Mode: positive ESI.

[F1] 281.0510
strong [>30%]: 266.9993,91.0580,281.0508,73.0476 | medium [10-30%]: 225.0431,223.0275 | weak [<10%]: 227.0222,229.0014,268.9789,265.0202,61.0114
Likely siloxane background ion. Retention time: 1 s.

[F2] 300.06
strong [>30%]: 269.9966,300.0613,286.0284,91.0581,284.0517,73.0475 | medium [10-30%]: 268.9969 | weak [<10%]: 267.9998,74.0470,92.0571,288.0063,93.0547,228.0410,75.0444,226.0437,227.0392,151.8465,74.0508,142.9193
Fragments with one fitting formula: 93.0547 C3H9O3+, 75.0444 C3H7O2+. No formula scored well. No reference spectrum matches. Retention time: 2 s.

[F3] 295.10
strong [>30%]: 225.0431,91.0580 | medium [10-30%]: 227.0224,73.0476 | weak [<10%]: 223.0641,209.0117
Likely siloxane background ion. Retention time: 2 s.

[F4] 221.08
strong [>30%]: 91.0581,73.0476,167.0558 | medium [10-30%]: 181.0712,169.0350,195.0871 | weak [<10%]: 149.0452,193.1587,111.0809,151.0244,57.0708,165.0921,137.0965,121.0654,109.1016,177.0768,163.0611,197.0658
Fragments with one fitting formula: 111.0809 C7H11O+. No formula scored well. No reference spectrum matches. Retention time: 2 s.

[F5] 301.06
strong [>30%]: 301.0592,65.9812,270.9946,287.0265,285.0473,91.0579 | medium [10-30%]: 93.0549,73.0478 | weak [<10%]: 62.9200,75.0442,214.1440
Likely inorganic or metal-containing ion. This scan alone may not settle the call. Retention time: 2 s.

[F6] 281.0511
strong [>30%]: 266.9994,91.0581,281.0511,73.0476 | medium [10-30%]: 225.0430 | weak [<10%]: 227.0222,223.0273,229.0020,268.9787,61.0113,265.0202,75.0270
Likely siloxane background ion. Retention time: 3 s.

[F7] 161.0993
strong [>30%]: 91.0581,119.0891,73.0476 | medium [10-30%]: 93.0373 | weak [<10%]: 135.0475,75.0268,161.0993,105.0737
No formula scored well. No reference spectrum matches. Retention time: 3 s.

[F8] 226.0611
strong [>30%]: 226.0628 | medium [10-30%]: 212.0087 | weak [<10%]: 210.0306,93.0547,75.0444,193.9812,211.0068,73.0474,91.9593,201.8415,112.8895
Fragments with one fitting formula: 75.0444 C3H7O2+. No formula scored well. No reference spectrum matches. Retention time: 4 s.

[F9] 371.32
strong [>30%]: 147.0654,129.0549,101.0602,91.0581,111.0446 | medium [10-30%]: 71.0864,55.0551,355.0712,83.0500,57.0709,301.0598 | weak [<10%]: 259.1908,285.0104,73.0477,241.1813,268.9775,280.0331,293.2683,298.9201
Fragments with one fitting formula: 147.0654 C6H11O4+, 129.0549 C6H9O3+, 111.0446 C6H7O2+, 101.0602 C5H9O2+. No formula scored well. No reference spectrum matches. Retention time: 4 s.

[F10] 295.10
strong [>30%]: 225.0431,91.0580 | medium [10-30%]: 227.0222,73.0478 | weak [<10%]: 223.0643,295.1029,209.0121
Likely siloxane background ion. Retention time: 4 s.

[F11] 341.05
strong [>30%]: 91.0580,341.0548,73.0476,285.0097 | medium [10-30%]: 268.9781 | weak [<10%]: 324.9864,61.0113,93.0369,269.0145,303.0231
Likely metal adduct ion. Retention time: 4 s.

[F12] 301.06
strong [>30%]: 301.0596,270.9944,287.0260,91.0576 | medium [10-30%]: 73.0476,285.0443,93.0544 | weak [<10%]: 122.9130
Likely inorganic or metal-containing ion. This scan alone may not settle the call. Retention time: 5 s.

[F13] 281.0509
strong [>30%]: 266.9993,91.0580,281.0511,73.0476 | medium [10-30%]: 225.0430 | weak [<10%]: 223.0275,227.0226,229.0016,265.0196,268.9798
Likely siloxane background ion. Retention time: 5 s.

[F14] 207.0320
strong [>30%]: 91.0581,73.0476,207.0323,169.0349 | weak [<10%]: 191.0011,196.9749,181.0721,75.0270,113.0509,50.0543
Likely metal adduct ion. Retention time: 6 s.

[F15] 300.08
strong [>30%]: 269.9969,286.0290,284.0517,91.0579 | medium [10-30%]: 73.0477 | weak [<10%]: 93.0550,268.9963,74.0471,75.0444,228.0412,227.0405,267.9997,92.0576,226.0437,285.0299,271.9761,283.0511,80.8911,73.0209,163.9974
Fragments with one fitting formula: 93.0550 C3H9O3+, 75.0444 C3H7O2+. No formula scored well. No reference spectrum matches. Retention time: 6 s.

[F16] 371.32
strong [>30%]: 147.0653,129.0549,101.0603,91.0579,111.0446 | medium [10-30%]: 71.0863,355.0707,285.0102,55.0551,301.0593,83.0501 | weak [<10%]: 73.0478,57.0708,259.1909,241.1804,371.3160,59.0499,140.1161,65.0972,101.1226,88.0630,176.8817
Fragments with one fitting formula: 147.0653 C6H11O4+, 129.0549 C6H9O3+, 111.0446 C6H7O2+, 101.0603 C5H9O2+. No formula scored well. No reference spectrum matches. Retention time: 6 s.

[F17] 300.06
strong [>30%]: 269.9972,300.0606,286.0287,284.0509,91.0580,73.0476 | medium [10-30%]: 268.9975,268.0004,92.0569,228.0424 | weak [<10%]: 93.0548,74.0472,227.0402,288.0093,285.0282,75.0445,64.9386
Fragments with one fitting formula: 93.0548 C3H9O3+, 75.0445 C3H7O2+. No formula scored well. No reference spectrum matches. Retention time: 6 s.

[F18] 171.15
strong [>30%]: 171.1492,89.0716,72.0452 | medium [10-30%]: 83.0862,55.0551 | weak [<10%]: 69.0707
Fragments with one fitting formula: 89.0716 C3H9N2O+, 83.0862 C6H11+. No formula scored well. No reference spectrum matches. Retention time: 6 s.

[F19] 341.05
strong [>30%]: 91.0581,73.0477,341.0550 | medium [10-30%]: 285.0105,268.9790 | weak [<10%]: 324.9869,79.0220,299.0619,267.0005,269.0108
Likely metal adduct ion. Retention time: 7 s.

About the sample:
Sample origin: Epicoccum nigrum
Mass spectrometer: Q Exactive Plus
Preparation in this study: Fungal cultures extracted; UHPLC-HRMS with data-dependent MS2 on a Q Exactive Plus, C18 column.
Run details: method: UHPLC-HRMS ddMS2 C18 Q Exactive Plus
Dataset: environmental fungi dataset 01
